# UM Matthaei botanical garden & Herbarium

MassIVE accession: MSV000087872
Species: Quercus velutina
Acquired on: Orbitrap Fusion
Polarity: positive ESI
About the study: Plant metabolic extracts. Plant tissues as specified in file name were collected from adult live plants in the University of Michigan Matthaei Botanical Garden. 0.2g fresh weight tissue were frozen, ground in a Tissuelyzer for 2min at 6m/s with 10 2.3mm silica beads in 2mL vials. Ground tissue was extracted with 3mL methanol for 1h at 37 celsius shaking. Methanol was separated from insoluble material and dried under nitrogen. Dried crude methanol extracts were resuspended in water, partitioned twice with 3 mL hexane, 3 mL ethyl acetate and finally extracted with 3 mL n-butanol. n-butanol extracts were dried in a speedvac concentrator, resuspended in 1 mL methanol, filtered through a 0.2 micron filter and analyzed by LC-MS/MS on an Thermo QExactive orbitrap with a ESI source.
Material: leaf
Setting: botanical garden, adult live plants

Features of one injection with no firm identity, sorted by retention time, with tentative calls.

MsmsSpectrum(SpectrumId="F1", SelectedIonMz=469.1822, Charge="1+", RtSeconds=266, x=[81.0341, 83.0498, 99.0445, 109.0287, 127.0392, 191.0816, 271.1072, 289.1181, 307.1287, 325.1396, 331.1289, 349.1394, 371.1599, 389.1706, 397.1397, 415.1504, 433.1603, 451.1718], RelativeIntensity=[12.92, 4.99, 4.40, 7.34, 6.35, 55.62, 4.35, 17.94, 100.00, 82.23, 19.91, 16.26, 5.39, 7.69, 13.89, 26.17, 26.17, 23.54], ion=["C5H5O+", "C5H7O+", "C5H7O2+", "C6H5O2+", "C6H7O3+", "C10H11N2O2+", "C15H15N2O3+ (C6H14O7 lost)", "C15H17N2O4+ (C6H12O6 lost)", "C15H19N2O5+ (C6H10O5 lost)", "C15H21N2O6+ (C6H8O4 lost)", "C17H19N2O5+ (C4H10O5 lost)", "C17H21N2O6+ (C4H8O4 lost)", "C20H23N2O5+ (CH6O5 lost)", "C20H25N2O6+ (CH4O4 lost)", "C21H21N2O6+ (H8O4 lost)", "C21H23N2O7+ (3 H2O lost)", "C21H25N2O8+ (2 H2O lost)", "C21H27N2O9+ (H2O lost)"])
Assignment: Ion formula probably C21H29N2O10+.

MsmsSpectrum(SpectrumId="F2", SelectedIonMz=519.1859, Charge="1+", RtSeconds=276, x=[137.0621, 151.0415, 205.0863, 327.1230, 357.1334, 489.1747, 519.1818], RelativeIntensity=[48.61, 6.98, 5.38, 29.32, 100.00, 3.13, 30.42], ion=["", "", "C12H13O3+", "C19H19O5+ (C7H12O6 lost)", "C20H21O6+ (C6H10O5 lost)", "", "C26H31O11+ (precursor)"])
Assignment: Tentatively 8-Hydroxypinoresinol 4'-glucoside, COc1cc(C2OCC3C(c4ccc(OC5OC(CO)C(O)C(O)C5O)c(OC)c4)OCC23O)ccc1O or a related isomer (C26H32O12, [M+H-H2O]+).
Possible structures for C26H32O12 [M+H-H2O]+ (probability): 1-Hydroxypinoresinol 1-O-glucoside, COc1cc(C2OCC3(OC4OC(CO)C(O)C(O)C4O)C(c4ccc(O)c(OC)c4)OCC23)ccc1O, p=9%; 8-Hydroxypinoresinol 4'-glucoside, COc1cc(C2OCC3C(c4ccc(OC5OC(CO)C(O)C(O)C5O)c(OC)c4)OCC23O)ccc1O, p=8%; something else, p=83%

MsmsSpectrum(SpectrumId="F3", SelectedIonMz=602.2813, Charge="1+", RtSeconds=277, x=[167.0704, 173.0962, 201.0912, 211.0965, 221.1174, 233.1173, 251.1278], RelativeIntensity=[23.46, 3.07, 13.53, 5.88, 27.12, 91.21, 100.00], ion=["C9H11O3+", "", "C13H13O2+", "C11H15O4+", "C13H17O3+", "C14H17O3+", "C14H19O4+"])
Assignment: Tentatively COc1cc(CC(CO)C(COC2OC(CO)C(O)C(O)C2O)Cc2cc(OC)c(O)c(OC)c2)cc(OC)c1O or a related isomer (C28H40O13, [M+NH4]+). Likely class: Lignan glycosides.

MsmsSpectrum(SpectrumId="F4", SelectedIonMz=519.1860, RtSeconds=277, x=[137.0598, 151.0396, 167.0556, 167.0706, 272.1101, 299.0617, 327.1230, 357.1335, 473.3274, 489.1761, 519.1848], RelativeIntensity=[38.60, 5.46, 3.78, 4.41, 3.20, 6.15, 23.85, 100.00, 6.13, 5.39, 53.42], ion=["C8H9O2+", "C8H7O3+", "", "C9H11O3+", "", "C9H15O11+", "C19H19O5+ (C7H12O6 lost)", "C20H21O6+ (C6H10O5 lost)", "", "C25H29O10+ (CH2O lost)", "C26H31O11+ (precursor)"])
Assignment: Tentatively 8-Hydroxypinoresinol 4'-glucoside, COc1cc(C2OCC3C(c4ccc(OC5OC(CO)C(O)C(O)C5O)c(OC)c4)OCC23O)ccc1O or a related isomer (C26H32O12, [M+H-H2O]+).
Possible structures for C26H32O12 [M+H-H2O]+ (probability): 1-Hydroxypinoresinol 1-O-glucoside, COc1cc(C2OCC3(OC4OC(CO)C(O)C(O)C4O)C(c4ccc(O)c(OC)c4)OCC23)ccc1O, p=9%; 8-Hydroxypinoresinol 4'-glucoside, COc1cc(C2OCC3C(c4ccc(OC5OC(CO)C(O)C(O)C5O)c(OC)c4)OCC23O)ccc1O, p=8%; something else, p=83%

MsmsSpectrum(SpectrumId="F5", SelectedIonMz=602.2814, Charge="1+", RtSeconds=278, x=[167.0704, 193.0864, 201.0913, 211.0966, 221.1172, 233.1173, 251.1279], RelativeIntensity=[100.00, 7.96, 5.72, 23.63, 11.07, 30.57, 37.74], ion=["C9H11O3+", "C11H13O3+", "C13H13O2+", "C11H15O4+", "C13H17O3+", "C14H17O3+", "C14H19O4+"])
Assignment: Tentatively COc1cc(CC(CO)C(COC2OC(CO)C(O)C(O)C2O)Cc2cc(OC)c(O)c(OC)c2)cc(OC)c1O or a related isomer (C28H40O13, [M+NH4]+). Likely class: Lignan glycosides.

MsmsSpectrum(SpectrumId="F6", SelectedIonMz=509.2186, Charge="1+", RtSeconds=281, x=[137.0599, 151.0755, 161.0599, 163.0754, 167.0703, 175.0755, 189.0913, 195.1019, 207.1018, 265.0855, 285.1114, 297.1122, 299.1275, 309.1115, 311.1285, 323.1285, 337.1441, 355.1548], RelativeIntensity=[100.00, 63.77, 42.60, 13.76, 14.54, 33.33, 69.19, 35.94, 84.38, 11.68, 15.19, 31.98, 11.68, 12.31, 31.91, 19.40, 25.07, 18.58], ion=["C8H9O2+", "C9H11O2+", "C10H9O2+", "C10H11O2+", "C9H11O3+", "C11H11O2+", "C12H13O2+", "C11H15O3+", "C12H15O3+", "C17H13O3+", "C17H17O4+", "C18H17O4+", "C18H19O4+", "C19H17O4+", "C19H19O4+ (C10H14O4 lost)", "C20H19O4+ (C9H14O4 lost)", "C21H21O4+ (C8H12O4 lost)", "C21H23O5+ (C8H10O3 lost)"])
Assignment: C29H33O8+; most likely C29H32O8 as [M+H]+. No structure assigned.

MsmsSpectrum(SpectrumId="F7", SelectedIonMz=525.3644, Charge="1+", RtSeconds=283, x=[81.0705, 85.0654, 95.0860, 109.1014, 123.1172, 135.1173, 137.0600, 137.1325, 139.1119, 149.1326, 153.1273, 163.1481, 167.1428, 273.2567, 279.2684, 291.2683, 309.2787, 327.2887], RelativeIntensity=[22.09, 9.94, 20.40, 24.80, 21.36, 11.49, 16.02, 20.94, 10.11, 29.54, 16.00, 12.40, 9.77, 17.30, 36.87, 100.00, 72.27, 31.40], ion=["C6H9+", "C5H9O+", "C7H11+", "C8H13+", "C9H15+", "C10H15+", "C8H9O2+", "C10H17+", "C9H15O+", "C11H17+", "C10H17O+", "C12H19+", "C11H19O+", "", "C19H35O+", "", "", "C20H39O3+ (C6H14O7 lost)"])
Assignment: C26H53O10+; most likely C26H52O10 as [M+H]+. No structure assigned. This scan alone may not settle the call.

MsmsSpectrum(SpectrumId="F8", SelectedIonMz=525.3643, Charge="1+", RtSeconds=284, x=[81.0705, 95.0861, 107.0859, 109.1016, 123.1171, 135.1170, 137.1327, 149.1327, 153.1275, 163.1484, 177.1638, 191.1795, 205.1953, 273.2580, 279.2683, 291.2684, 309.2790, 327.2897], RelativeIntensity=[23.51, 20.52, 9.78, 23.96, 29.08, 12.03, 16.24, 18.76, 13.73, 15.58, 10.66, 10.41, 11.78, 16.03, 32.03, 100.00, 71.88, 27.12], ion=["C6H9+", "C7H11+", "C8H11+", "C8H13+", "C9H15+", "C10H15+", "C10H17+", "C11H17+", "C10H17O+", "C12H19+", "C13H21+", "C14H23+", "C15H25+", "C20H33+", "C19H35O+", "", "", "C20H39O3+ (C6H14O7 lost)"])
Assignment: C26H53O10+; most likely C26H52O10 as [M+H]+. No structure assigned. This scan alone may not settle the call.

MsmsSpectrum(SpectrumId="F9", SelectedIonMz=497.1772, Charge="1+", RtSeconds=287, x=[69.0706, 140.0712, 150.0551, 218.1176, 246.1127, 287.1020, 289.1188, 299.1017, 317.1132, 335.1237], RelativeIntensity=[9.92, 3.11, 34.18, 10.76, 11.62, 3.05, 7.85, 3.18, 31.18, 100.00], ion=["C5H9+", "", "C8H8NO2+", "C13H16NO2+", "C14H16NO3+", "", "C15H17N2O4+", "", "C16H17N2O5+ (C6H12O6 lost)", "C16H19N2O6+ (C6H10O5 lost)"])
Assignment: C22H29N2O11+; most likely C22H28N2O11 as [M+H]+. No structure assigned.

MsmsSpectrum(SpectrumId="F10", SelectedIonMz=525.3644, Charge="1+", RtSeconds=292, x=[81.0706, 95.0860, 99.0810, 109.1014, 121.1014, 123.1171, 135.1170, 137.0597, 137.1324, 149.1327, 163.1481, 167.1428, 168.1465, 273.2571, 279.2698, 291.2682, 309.2793, 327.2888], RelativeIntensity=[28.42, 30.88, 30.20, 25.81, 14.67, 30.66, 14.56, 21.69, 21.90, 25.24, 20.58, 24.89, 16.63, 14.69, 23.41, 100.00, 56.88, 19.07], ion=["C6H9+", "C7H11+", "C6H11O+", "C8H13+", "C9H13+", "C9H15+", "C10H15+", "C8H9O2+", "C10H17+", "C11H17+", "C12H19+", "C11H19O+", "", "C20H33+", "C19H35O+", "", "", "C20H39O3+ (C6H14O7 lost)"])
Assignment: Ion formula probably C26H53O10+. This scan alone may not settle the call.

MsmsSpectrum(SpectrumId="F11", SelectedIonMz=537.2551, RtSeconds=298, x=[109.0290, 121.1014, 123.1173, 127.0392, 137.0599, 147.1170, 165.1276, 183.1383, 193.1225, 195.1017, 211.1332, 229.1436, 319.1541, 321.2438, 337.1649, 339.2533, 355.1760, 373.1876], RelativeIntensity=[7.64, 7.87, 10.30, 20.58, 16.08, 49.68, 67.82, 27.29, 16.74, 7.27, 15.93, 100.00, 11.33, 7.17, 64.50, 8.37, 50.63, 11.34], ion=["C6H5O2+", "C9H13+", "C9H15+", "C6H7O3+", "C8H9O2+", "C11H15+", "C11H17O+", "C11H19O2+", "C12H17O2+", "C11H15O3+", "C12H19O3+", "C12H21O4+", "", "C20H33O3+", "", "C20H35O4+ (C4H6O9 lost)", "C18H27O7+ (C6H14O6 lost)", "C18H29O8+ (C6H12O5 lost)"])
Assignment: Ion formula probably C24H41O13+.

MsmsSpectrum(SpectrumId="F12", SelectedIonMz=554.2820, Charge="1+", RtSeconds=298, x=[81.0341, 81.0704, 105.0704, 109.0288, 121.1015, 123.1173, 127.0392, 147.1170, 165.1277, 183.1383, 193.1227, 211.1326, 229.1436, 319.1554, 337.1647, 337.2033, 355.1756, 373.1853], RelativeIntensity=[4.78, 6.11, 4.61, 7.50, 4.17, 8.07, 19.34, 40.33, 61.04, 19.84, 15.95, 14.43, 100.00, 8.56, 53.32, 3.76, 45.61, 11.36], ion=["C5H5O+", "C6H9+", "C8H9+", "C6H5O2+", "C9H13+", "C9H15+", "C6H7O3+", "C11H15+", "C11H17O+", "C11H19O2+", "C12H17O2+", "C12H19O3+", "C12H21O4+", "", "", "", "", "C18H29O8+ (C6H15NO5 lost)"])
Assignment: Ion formula probably C24H44NO13+. Another ion of the same compound would help confirm this.

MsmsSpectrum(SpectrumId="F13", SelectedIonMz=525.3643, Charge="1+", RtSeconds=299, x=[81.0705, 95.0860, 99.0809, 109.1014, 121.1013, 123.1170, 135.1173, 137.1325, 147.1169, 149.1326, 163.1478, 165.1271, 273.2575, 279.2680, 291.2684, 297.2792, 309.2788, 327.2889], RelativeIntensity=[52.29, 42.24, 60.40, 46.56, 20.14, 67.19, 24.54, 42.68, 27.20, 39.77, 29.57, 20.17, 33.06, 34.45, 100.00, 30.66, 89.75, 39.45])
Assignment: Fragments with one fitting formula: 163.1478 C12H19+, 149.1326 C11H17+, 147.1169 C11H15+, 137.1325 C10H17+, 135.1173 C10H15+, 123.1170 C9H15+, 121.1013 C9H13+, 109.1014 C8H13+, 99.0809 C6H11O+, 95.0860 C7H11+, 81.0705 C6H9+. Ranked ion formulas (unconfirmed): C27H49N4O6+, score 0.19.

MsmsSpectrum(SpectrumId="F14", SelectedIonMz=510.2349, Charge="1+", RtSeconds=300, x=[137.0600, 151.0754, 163.0753, 177.0912, 189.0911, 195.1013, 199.1336, 207.1009, 221.1171, 287.1269, 295.2282, 311.1244, 313.1436, 331.1550, 343.1544, 361.1641, 435.2023, 469.2043], RelativeIntensity=[15.33, 12.52, 57.76, 100.00, 10.04, 5.74, 6.01, 7.54, 32.67, 12.51, 7.77, 7.08, 13.11, 33.81, 7.95, 12.55, 6.03, 5.58], ion=["C8H9O2+", "C9H11O2+", "C10H11O2+", "C11H13O2+", "C12H13O2+", "C11H15O3+", "C11H19O3+", "C12H15O3+", "C13H17O3+", "C17H19O4+", "C18H31O3+", "", "C19H21O4+ (C6H15NO6 lost)", "C19H23O5+ (C6H13NO5 lost)", "C20H23O5+ (C5H13NO5 lost)", "C20H25O6+ (C5H11NO4 lost)", "C23H31O8+ (C2H5NO2 lost)", ""])
Assignment: Tentatively COc1cc(C2Oc3c(OC)cc(CCCO)cc3C2COC2OCC(O)C(O)C2O)ccc1O or a related isomer (C25H32O10, [M+NH4]+).
Possible structures for C25H32O10 [M+NH4]+ (probability): COc1cc(C2Oc3c(OC)cc(CCCO)cc3C2COC2OCC(O)C(O)C2O)ccc1O, p=37%; COc1cc(C2Oc3c(OC)cc(CCCO)cc3C2COC2OC(CO)C(O)C2O)ccc1O, p=3%; COc1cc(C2Oc3c(OC)cc(CCCOC4OCC(O)C(O)C4O)cc3C2CO)ccc1O (in silico), p=3%; something else, p=57%

MsmsSpectrum(SpectrumId="F15", SelectedIonMz=537.2548, Charge="1+", RtSeconds=300, x=[81.0341, 81.0704, 105.0701, 109.0285, 121.1014, 123.1171, 127.0392, 137.0596, 147.1169, 165.1276, 183.1380, 193.1223, 211.1327, 229.1436, 319.1548, 337.1651, 355.1753, 373.1853], RelativeIntensity=[6.89, 10.89, 6.53, 13.88, 8.29, 17.85, 28.52, 11.69, 70.85, 88.04, 30.91, 22.77, 14.00, 100.00, 7.61, 59.28, 47.68, 8.14], ion=["C5H5O+", "C6H9+", "C8H9+", "C6H5O2+", "C9H13+", "C9H15+", "C6H7O3+", "C8H9O2+", "C11H15+", "C11H17O+", "C11H19O2+", "C12H17O2+", "C12H19O3+", "C12H21O4+", "", "", "C18H27O7+ (C6H14O6 lost)", "C18H29O8+ (C6H12O5 lost)"])
Assignment: Ion formula probably C24H41O13+.

MsmsSpectrum(SpectrumId="F16", SelectedIonMz=505.3528, Charge="1+", RtSeconds=302, x=[119.0858, 145.1014, 147.1169, 173.1326, 175.1482, 177.1639, 187.1482, 189.1640, 199.1482, 201.1638, 203.1432, 203.1793, 205.1588, 217.1588, 405.3154, 423.3258, 451.3207, 469.3312], RelativeIntensity=[18.23, 16.17, 25.12, 28.25, 21.85, 30.37, 68.95, 22.33, 29.17, 59.03, 23.25, 17.11, 100.00, 16.55, 35.40, 41.55, 19.63, 38.87], ion=["C9H11+", "C11H13+", "C11H15+", "C13H17+", "C13H19+", "C13H21+", "C14H19+", "C14H21+", "C15H19+", "C15H21+", "C14H19O+", "C15H23+", "C14H21O+", "C15H21O+", "C29H41O+ (CH8O5 lost)", "C29H43O2+ (CH6O4 lost)", "C30H43O3+ (3 H2O lost)", "C30H45O4+ (2 H2O lost)"])
Assignment: Tentatively Arjungenin, CC1(C)CCC2(C(=O)O)CCC3(C)C(=CCC4C5(C)CC(O)C(O)C(C)(CO)C5CCC43C)C2C1O or a related isomer (C30H48O6, [M+H]+). Likely class: Prenol lipids.
Possible structures for C30H48O6 [M+H]+ (probability): Myrianthic acid, CC1CCC2(C(=O)O)CCC3(C)C(=CCC4C5(C)CC(O)C(O)C(C)(CO)C5CCC43C)C2C1(C)O, p=15%; Arjungenin, CC1(C)CCC2(C(=O)O)CCC3(C)C(=CCC4C5(C)CC(O)C(O)C(C)(CO)C5CCC43C)C2C1O, p=10%; 1,2,3,19-Tetrahydroxyurs-12-en-28-oic acid, CC1CCC2(C(=O)O)CCC3(C)C(=CCC4C5(C)C(O)C(O)C(O)C(C)(C)C5CCC43C)C2C1(C)O, p=4%; something else, p=71%

MsmsSpectrum(SpectrumId="F17", SelectedIonMz=462.3069, Charge="1+", RtSeconds=304, x=[71.0498, 81.0705, 95.0861, 109.1015, 121.1015, 125.0963, 127.1119, 133.1013, 143.1068, 145.1012, 147.1170, 149.1326, 159.1169, 167.1432, 169.1227, 201.1640, 219.1745, 237.1849], RelativeIntensity=[10.31, 5.67, 7.21, 5.53, 5.94, 21.08, 7.11, 33.20, 59.72, 7.50, 9.75, 17.44, 6.68, 100.00, 6.93, 14.58, 85.94, 23.05], ion=["C4H7O+", "C6H9+", "C7H11+", "C8H13+", "C9H13+", "C8H13O+", "C8H15O+", "C10H13+", "C8H15O2+", "C11H13+", "C11H15+", "C11H17+", "C12H15+", "C11H19O+", "C10H17O2+", "C15H21+", "C15H23O+", "C15H25O2+"])
Assignment: C23H44NO8+; most likely C23H40O8 as [M+NH4]+. No structure assigned.

MsmsSpectrum(SpectrumId="F18", SelectedIonMz=657.2531, Charge="1+", RtSeconds=306, x=[87.9067, 97.1003, 107.9734, 189.0522, 205.0466, 249.0736, 250.0799, 263.0891, 325.1434, 343.1536, 399.1419, 413.1565, 429.1544, 459.2765, 460.1713, 657.2507], RelativeIntensity=[2.39, 2.07, 2.16, 5.74, 5.33, 6.74, 3.97, 7.19, 5.37, 4.24, 5.60, 11.89, 5.38, 2.44, 25.54, 100.00], ion=["", "", "", "C9H10NaO3+", "C9H10NaO4+", "C11H14NaO5+", "", "C12H16NaO5+", "C20H21O4+", "", "C20H24NaO7+", "C21H26NaO7+", "", "C27H39O6+ (C5H3NaO7 lost)", "", "C32H42NaO13+ (precursor)"])
Assignment: C32H42NaO13+; most likely C32H42O13 as [M+Na]+. No structure assigned. This scan alone may not settle the call.
Possible structures for C32H42O13 [M+Na]+ (probability): COc1cc(C(O)C(CO)Oc2c(OC)cc(C(O)C(CO)Oc3c(OC)cc(CCCO)cc3OC)cc2OC)ccc1O (in silico), p=10%; something else, p=90%

MsmsSpectrum(SpectrumId="F19", SelectedIonMz=462.3068, Charge="1+", RtSeconds=306, x=[81.0704, 95.0859, 109.1017, 125.0964, 127.1122, 133.1013, 141.0912, 143.1069, 145.1011, 147.1170, 149.1329, 159.1166, 167.1428, 187.0968, 201.1633, 219.1745, 237.1857, 462.3010], RelativeIntensity=[10.39, 14.66, 12.07, 25.81, 11.38, 52.78, 9.67, 51.27, 9.93, 11.14, 32.30, 13.06, 60.89, 10.74, 25.29, 100.00, 36.23, 9.77], ion=["C6H9+", "C7H11+", "C8H13+", "C8H13O+", "C8H15O+", "C10H13+", "C8H13O2+", "C8H15O2+", "C11H13+", "C11H15+", "C11H17+", "C12H15+", "C11H19O+", "C9H15O4+", "C15H21+", "C15H23O+", "C15H25O2+", ""])
Assignment: C23H44NO8+; most likely C23H40O8 as [M+NH4]+. No structure assigned.

MsmsSpectrum(SpectrumId="F20", SelectedIonMz=519.3327, Charge="1+", RtSeconds=307, x=[145.1012, 159.1169, 173.1326, 175.1481, 185.1325, 187.1483, 191.1431, 201.1275, 203.1432, 219.1381, 221.1537, 239.1638, 419.2944, 437.3052, 455.3162, 457.3320, 473.3266, 519.3315], RelativeIntensity=[10.17, 8.97, 70.80, 12.92, 8.76, 14.69, 82.32, 8.57, 87.89, 59.62, 100.00, 13.96, 6.65, 19.26, 21.84, 7.57, 90.43, 16.54], ion=["C11H13+", "C12H15+", "C13H17+", "C13H19+", "C14H17+", "C14H19+", "C13H19O+", "C14H17O+", "C14H19O+", "C14H19O2+", "C14H21O2+", "C14H23O3+", "C29H39O2+ (CH8O5 lost)", "C29H41O3+ (CH6O4 lost)", "C29H43O4+ (CH2O2 + H2O lost)", "C29H45O4+ (CH2O3 lost)", "C29H45O5+ (CH2O2 lost)", "C30H47O7+ (precursor)"])
Assignment: Tentatively CC1(C)CCC2(C(=O)O)CCC3(C)C(=CCC4C5(C)CC(O)C(O)C(C)(C(=O)O)C5CCC43C)C2C1O or a related isomer (C30H46O7, [M+H]+).

MsmsSpectrum(SpectrumId="F21", SelectedIonMz=462.3068, Charge="1+", RtSeconds=309, x=[71.0498, 95.0860, 107.0859, 109.1016, 121.1014, 125.0964, 127.1123, 133.1013, 143.1068, 145.1014, 147.1170, 149.1326, 159.1171, 167.1432, 169.1224, 201.1638, 219.1745, 237.1851], RelativeIntensity=[9.63, 7.12, 6.90, 6.42, 5.10, 19.89, 4.73, 28.39, 40.21, 6.38, 6.68, 20.79, 5.98, 100.00, 6.37, 12.83, 77.05, 19.58], ion=["C4H7O+", "C7H11+", "C8H11+", "C8H13+", "C9H13+", "C8H13O+", "C8H15O+", "C10H13+", "C8H15O2+", "C11H13+", "C11H15+", "C11H17+", "C12H15+", "C11H19O+", "C10H17O2+", "C15H21+", "C15H23O+", "C15H25O2+"])
Assignment: C23H44NO8+; most likely C23H40O8 as [M+NH4]+. No structure assigned.

MsmsSpectrum(SpectrumId="F22", SelectedIonMz=657.2528, Charge="1+", RtSeconds=309, x=[205.0473, 233.0786, 234.0864, 247.0938, 249.0738, 335.2134, 415.1367, 415.1906, 427.1331, 429.1514, 445.1472, 460.1690, 461.1787, 609.2312, 657.2513], RelativeIntensity=[38.26, 1.51, 8.44, 4.36, 2.58, 1.32, 19.06, 1.25, 1.55, 17.63, 3.25, 3.29, 3.67, 1.79, 100.00], ion=["C9H10NaO4+", "", "C11H15NaO4+•", "C12H16NaO4+", "C11H14NaO5+", "", "C20H24NaO8+", "", "", "C21H26NaO8+", "C21H26NaO9+", "", "C22H30NaO9+ (C10H12O4 lost)", "C31H38NaO11+ (CH4O2 lost)", "C32H42NaO13+ (precursor)"])
Assignment: C32H42NaO13+; most likely C32H42O13 as [M+Na]+. No structure assigned.
Possible structures for C32H42O13 [M+Na]+ (probability): COc1cc(C(O)C(CO)Oc2c(OC)cc(C(O)C(CO)Oc3c(OC)cc(CCCO)cc3OC)cc2OC)ccc1O (in silico), p=13%; something else, p=87%

MsmsSpectrum(SpectrumId="F23", SelectedIonMz=509.2186, Charge="1+", RtSeconds=310, x=[137.0599, 151.0755, 161.0597, 163.0758, 165.0915, 175.0757, 189.0911, 195.1016, 207.1017, 265.0857, 277.0861, 285.1136, 297.1119, 309.1124, 311.1281, 323.1270, 337.1431, 355.1532], RelativeIntensity=[100.00, 43.31, 31.35, 12.31, 15.82, 36.87, 47.92, 43.92, 46.31, 13.15, 11.61, 14.26, 33.91, 13.23, 42.43, 16.89, 28.27, 20.21], ion=["C8H9O2+", "C9H11O2+", "C10H9O2+", "C10H11O2+", "C10H13O2+", "C11H11O2+", "C12H13O2+", "C11H15O3+", "C12H15O3+", "C17H13O3+", "C18H13O3+", "C17H17O4+", "C18H17O4+", "C19H17O4+", "C19H19O4+ (C10H14O4 lost)", "C20H19O4+ (C9H14O4 lost)", "C21H21O4+ (C8H12O4 lost)", "C21H23O5+ (C8H10O3 lost)"])
Assignment: C29H33O8+; most likely C29H32O8 as [M+H]+. No structure assigned.

MsmsSpectrum(SpectrumId="F24", SelectedIonMz=509.2181, Charge="1+", RtSeconds=311, x=[137.0598, 151.0754, 161.0599, 165.1278, 175.0753, 189.0910, 195.1015, 207.1016, 265.0870, 281.2842, 285.1128, 293.2836, 297.1126, 311.1276, 323.1282, 337.1403, 355.1513, 367.1543], RelativeIntensity=[100.00, 43.97, 33.01, 19.90, 31.69, 49.68, 41.82, 54.15, 13.50, 14.01, 15.30, 17.16, 34.79, 43.80, 15.44, 25.29, 22.63, 13.99], ion=["C8H9O2+", "C9H11O2+", "C10H9O2+", "C11H17O+", "C11H11O2+", "C12H13O2+", "C11H15O3+", "C12H15O3+", "C17H13O3+", "", "C17H17O4+", "", "C18H17O4+", "C19H19O4+ (C10H14O4 lost)", "C20H19O4+ (C9H14O4 lost)", "", "", "C22H23O5+ (C7H10O3 lost)"])
Assignment: C29H33O8+; most likely C29H32O8 as [M+H]+. No structure assigned.

MsmsSpectrum(SpectrumId="F25", SelectedIonMz=462.3072, Charge="1+", RtSeconds=312, x=[71.0498, 81.0705, 95.0860, 109.1020, 121.1014, 125.0963, 127.1120, 133.1014, 143.1068, 145.1014, 147.1170, 149.1328, 151.1124, 159.1177, 167.1432, 201.1639, 219.1746, 237.1851], RelativeIntensity=[9.64, 6.73, 10.49, 5.80, 5.69, 20.52, 8.14, 36.25, 50.98, 5.69, 8.80, 16.56, 5.21, 5.76, 100.00, 14.75, 88.23, 21.72], ion=["C4H7O+", "C6H9+", "C7H11+", "C8H13+", "C9H13+", "C8H13O+", "C8H15O+", "C10H13+", "C8H15O2+", "C11H13+", "C11H15+", "C11H17+", "C10H15O+", "C12H15+", "C11H19O+", "C15H21+", "C15H23O+", "C15H25O2+"])
Assignment: C23H44NO8+; most likely C23H40O8 as [M+NH4]+. No structure assigned.
